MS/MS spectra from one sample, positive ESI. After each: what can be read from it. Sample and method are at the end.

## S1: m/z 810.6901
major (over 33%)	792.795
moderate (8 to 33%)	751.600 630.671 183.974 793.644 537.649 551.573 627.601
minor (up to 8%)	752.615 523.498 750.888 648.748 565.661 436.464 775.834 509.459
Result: Best ion formula, uncertain: C48H92NO8+. This scan alone may not settle the call. Much of the strong signal is not assigned to this ion. Elutes at 67.9 min.

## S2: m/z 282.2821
major (over 33%)	282.282 [C18H36NO+ (precursor)]
moderate (8 to 33%)	247.245 [C18H31+ (loss of H2O + NH3)] 265.256 [C18H33O+ (loss of NH3)] 97.102 [C7H13+] 114.093 [C6H12NO+] 111.118 [C8H15+]
minor (up to 8%)	128.108 [C7H14NO+] 135.118 [C10H15+] 149.134 [C11H17+] 95.087 [C7H11+] 109.102 [C8H13+] 100.077 [C5H10NO+] 142.124 [C8H16NO+] 163.150 121.103 [C9H13+] 111.082 [C7H11O+] 156.140 [C9H18NO+] 139.113 [C9H15O+] 123.118 [C9H15+] 125.097 [C8H13O+] 97.066 [C6H9O+] 177.166 170.156 [C10H20NO+] 191.182 125.134 [C9H17+] 198.187 [C12H24NO+ (loss of C6H12)] 137.134 [C10H17+] 184.171 [C11H22NO+ (loss of C7H14)] 226.219 [C14H28NO+ (loss of C4H8)] 153.129 [C10H17O+] 212.203 [C13H26NO+ (loss of C5H10)] 107.087 [C8H11+] 151.150 [C11H19+] 167.145 [C11H19O+] 165.166 [C12H21+] 195.176 [C13H23O+ (loss of C5H13N)]
Result: Tentatively the lipid FA 18:1 amide (C18H35NO, [M+H]+). Elutes at 68.1 min.

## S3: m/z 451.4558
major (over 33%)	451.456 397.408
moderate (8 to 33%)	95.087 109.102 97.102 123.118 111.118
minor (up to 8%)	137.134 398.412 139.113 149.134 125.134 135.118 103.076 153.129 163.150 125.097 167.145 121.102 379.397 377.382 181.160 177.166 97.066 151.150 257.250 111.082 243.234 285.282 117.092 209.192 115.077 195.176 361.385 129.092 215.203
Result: Formula candidates: C30H59O2+ 0.51. Assuming C30H59O2+: fragment formulas: 397.408 C26H53O2+, 379.397 C26H51O+, 377.382 C26H49O+, 181.160 C12H21O+, 177.166 C13H21+, 167.145 C11H19O+, 163.150 C12H19+, 153.129 C10H17O+, 149.134 C11H17+, 139.113 C9H15O+, 137.134 C10H17+, 135.118 C10H15+, 125.134 C9H17+, 125.097 C8H13O+, 123.118 C9H15+, 121.102 C9H13+, 111.118 C8H15+, 109.102 C8H13+, 103.076 C5H11O2+, 97.102 C7H13+, 97.066 C6H9O+, 95.087 C7H11+. Elutes at 67.8 min.

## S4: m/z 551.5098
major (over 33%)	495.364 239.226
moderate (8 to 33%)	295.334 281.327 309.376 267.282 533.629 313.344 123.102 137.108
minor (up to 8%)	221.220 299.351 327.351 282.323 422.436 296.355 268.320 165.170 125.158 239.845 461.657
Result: Ion formula C35H67O4+; adduct and structure open. This scan alone may not settle the call. Much of the strong signal is not assigned to this ion. Elutes at 67.7 min.

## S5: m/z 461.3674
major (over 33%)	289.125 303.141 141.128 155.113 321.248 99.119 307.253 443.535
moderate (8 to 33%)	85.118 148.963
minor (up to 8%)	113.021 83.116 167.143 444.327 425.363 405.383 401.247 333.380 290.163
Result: Ion formula C29H49O4+; adduct and structure open. This scan alone may not settle the call. Much of the strong signal is not assigned to this ion. Elutes at 67.7 min.

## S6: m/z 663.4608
major (over 33%)	495.271 [C30H40O4P+] 551.334 [C34H48O4P+]
moderate (8 to 33%)	607.397 [C38H56O4P+ (loss of C4H8)] 439.208 [C26H32O4P+]
minor (up to 8%)	663.461 [C42H64O4P+ (precursor)]
Result: [M+H]+ of C42H63O4P, probably Tris(2,4-di-tert-butylphenyl)phosphate, CC(C)(C)c1ccc(OP(=O)(Oc2ccc(C(C)(C)C)cc2C(C)(C)C)Oc2ccc(C(C)(C)C)cc2C(C)(C)C)c(C(C)(C)C)c1. Elutes at 68.1 min.
Ranked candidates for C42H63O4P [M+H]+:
  Tris(2,4-di-tert-butylphenyl)phosphate, CC(C)(C)c1ccc(OP(=O)(Oc2ccc(C(C)(C)C)cc2C(C)(C)C)Oc2ccc(C(C)(C)C)cc2C(C)(C)C)c(C(C)(C)C)c1: 0.80
  tris(3,5-ditert-butylphenyl) phosphate, CC(C)(C)c1cc(OP(=O)(Oc2cc(C(C)(C)C)cc(C(C)(C)C)c2)Oc2cc(C(C)(C)C)cc(C(C)(C)C)c2)cc(C(C)(C)C)c1: 0.04
  other: 0.16

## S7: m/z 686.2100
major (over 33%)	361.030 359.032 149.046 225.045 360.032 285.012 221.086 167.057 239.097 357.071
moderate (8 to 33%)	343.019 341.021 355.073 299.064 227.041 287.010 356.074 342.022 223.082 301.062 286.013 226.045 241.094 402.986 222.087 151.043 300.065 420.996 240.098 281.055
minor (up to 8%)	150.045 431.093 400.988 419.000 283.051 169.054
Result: Likely siloxane background ion. Elutes at 67.4 min.

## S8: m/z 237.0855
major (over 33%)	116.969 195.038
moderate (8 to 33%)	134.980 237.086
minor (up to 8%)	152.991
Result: Likely calcium adduct ion: CaC8H21O3S+. Elutes at 67.5 min.

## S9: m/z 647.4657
major (over 33%)	647.465 [C42H64O3P+ (precursor)]
moderate (8 to 33%)	441.296 347.180 147.118 [C11H15+] 291.117
minor (up to 8%)	591.402 [C38H56O3P+ (loss of C4H8)] 189.166 [C14H21+] 385.233 403.244 [C24H36O3P+] 423.213 [C26H32O3P+] 329.170 479.276 [C30H40O3P+] 161.134 133.102 235.054 535.341 91.055
Result: [M+H]+ of C42H63O3P; a weak lead is Irgafos 168, CC(C)(C)c1ccc(OP(Oc2ccc(C(C)(C)C)cc2C(C)(C)C)Oc2ccc(C(C)(C)C)cc2C(C)(C)C)c(C(C)(C)C)c1 or something close to it. Likely class: Benzene and substituted derivatives. Elutes at 67.9 min.
Ranked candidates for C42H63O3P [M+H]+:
  Irgafos 168, CC(C)(C)c1ccc(OP(Oc2ccc(C(C)(C)C)cc2C(C)(C)C)Oc2ccc(C(C)(C)C)cc2C(C)(C)C)c(C(C)(C)C)c1: 0.31
  tris(3,5-ditert-butylphenyl) phosphite, CC(C)(C)c1cc(OP(Oc2cc(C(C)(C)C)cc(C(C)(C)C)c2)Oc2cc(C(C)(C)C)cc(C(C)(C)C)c2)cc(C(C)(C)C)c1: 0.04
  other: 0.65

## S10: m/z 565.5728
major (over 33%)	310.313 [C20H40NO+] 282.282 [C18H36NO+] 299.309 [C18H39N2O+] 327.340 [C20H43N2O+]
moderate (8 to 33%)	281.298 [C18H37N2+] 309.329 [C20H41N2+]
minor (up to 8%)	565.566
Result: Likely N-[2-(hexadecanoylamino)ethyl]octadecanamide, CCCCCCCCCCCCCCCCCC(=O)NCCNC(=O)CCCCCCCCCCCCCCC or a close isomer (C36H72N2O2, [M+H]+). Likely class: Fatty Acyls. Elutes at 68.0 min.
Ranked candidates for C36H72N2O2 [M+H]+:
  N-[2-(hexadecanoylamino)ethyl]octadecanamide, CCCCCCCCCCCCCCCCCC(=O)NCCNC(=O)CCCCCCCCCCCCCCC: 0.73
  other: 0.27

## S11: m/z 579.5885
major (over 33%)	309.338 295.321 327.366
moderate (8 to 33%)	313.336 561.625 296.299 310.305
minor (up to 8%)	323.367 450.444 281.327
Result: Best ion formula, uncertain: C37H75N2O2+. Elutes at 68.0 min.

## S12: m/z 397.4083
major (over 33%)	397.408 [C26H53O2+ (precursor)] 103.076 [C5H11O2+]
moderate (8 to 33%)	97.102 [C7H13+] 139.113 [C9H15O+] 135.118 [C10H15+] 95.087 [C7H11+] 125.097 [C8H13O+] 117.092 [C6H13O2+] 149.134 [C11H17+] 121.102 [C9H13+] 153.129 [C10H17O+] 109.102 [C8H13+] 163.150 [C12H19+] 201.187 [C12H25O2+] 257.250 [C16H33O2+] 167.145 [C11H19O+] 111.118 [C8H15+] 271.266 [C17H35O2+] 215.203 [C13H27O2+] 229.218 [C14H29O2+] 177.166 [C13H21+] 243.234 [C15H31O2+] 111.082 [C7H11O+] 101.061 [C5H9O2+] 97.066 [C6H9O+] 107.087 [C8H11+] 187.171 [C11H23O2+] 173.155 [C10H21O2+] 131.108 [C7H15O2+] 145.124 [C8H17O2+] 285.282 [C18H37O2+] 159.140 [C9H19O2+] 299.298 [C19H39O2+ (loss of C7H14)] 123.118 [C9H15+] 115.077 [C6H11O2+] 181.160 [C12H21O+]
Result: C26H53O2+; most likely C26H52O2 as [M+H]+. No structure assigned. Elutes at 67.8 min.
Ranked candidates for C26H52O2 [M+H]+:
  Methyl pentacosanoate, CCCCCCCCCCCCCCCCCCCCCCCCC(=O)OC: 0.11
  Ethyl tetracosanoate, CCCCCCCCCCCCCCCCCCCCCCCC(=O)OCC: 0.04
  octyl octadecanoate, CCCCCCCCCCCCCCCCCC(=O)OCCCCCCCC: 0.03
  other: 0.82

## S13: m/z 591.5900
major (over 33%)	327.340 [C20H43N2O+] 325.325 [C20H41N2O+] 310.314 [C20H40NO+] 308.298 [C20H38NO+] 591.589 [C38H75N2O2+ (precursor)] 307.315 [C20H39N2+] 309.330 [C20H41N2+]
minor (up to 8%)	573.578 [C38H73N2O+ (loss of H2O)] 327.061 353.356 299.309 282.282 336.329
Result: [M+H]+ of C38H74N2O2; a weak lead is N-[2-[[(Z)-octadec-9-enoyl]amino]ethyl]octadecanamide, CCCCCCCCC=CCCCCCCCC(=O)NCCNC(=O)CCCCCCCCCCCCCCCCC or something close to it. Likely class: Fatty Acyls. Elutes at 67.6 min.
Ranked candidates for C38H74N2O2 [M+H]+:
  N-[2-[[(Z)-octadec-9-enoyl]amino]ethyl]octadecanamide, CCCCCCCCC=CCCCCCCCC(=O)NCCNC(=O)CCCCCCCCCCCCCCCCC: 0.63
  other: 0.37

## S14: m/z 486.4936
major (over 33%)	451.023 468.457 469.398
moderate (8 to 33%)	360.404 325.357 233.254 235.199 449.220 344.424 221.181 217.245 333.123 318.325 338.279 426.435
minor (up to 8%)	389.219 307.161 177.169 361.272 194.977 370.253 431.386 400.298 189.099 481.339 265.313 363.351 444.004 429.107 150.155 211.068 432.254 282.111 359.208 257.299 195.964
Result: Best ion formula, uncertain: C30H64NO3+. This scan alone may not settle the call. Much of the strong signal is not assigned to this ion. Elutes at 67.9 min.

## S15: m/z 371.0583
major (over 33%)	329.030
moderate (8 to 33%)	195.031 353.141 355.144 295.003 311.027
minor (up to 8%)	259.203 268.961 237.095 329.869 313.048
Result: Likely inorganic or metal-containing ion. This scan alone may not settle the call. Elutes at 67.7 min.

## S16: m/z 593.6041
major (over 33%)	310.313 [C20H40NO+] 327.340 [C20H43N2O+]
moderate (8 to 33%)	309.330 [C20H41N2+]
minor (up to 8%)	593.604 [C38H77N2O2+ (precursor)]
Result: Likely CCCCCCCCCCCCCCCCCC(=O)NCCNC(=O)CCCCCCCCCCCCCCCCC or a close isomer (C38H76N2O2, [M+H]+). Likely class: Fatty Acyls. Elutes at 67.4 min.
Ranked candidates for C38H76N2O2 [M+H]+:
  CCCCCCCCCCCCCCCCCC(=O)NCCNC(=O)CCCCCCCCCCCCCCCCC: 0.75
  other: 0.25

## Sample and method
Species: Mus musculus
Acquired on: LTQ Orbitrap Velos
Preparation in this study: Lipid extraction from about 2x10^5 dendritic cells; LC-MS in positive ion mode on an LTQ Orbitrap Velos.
This injection: method: lipidomics, positive mode, LTQ Orbitrap Velos; treatment: untreated; time: 0 h; material: dendritic cells
Project: Mouse dendritic cell lipidome response to wild-type West Nile virus (WNV-NY)
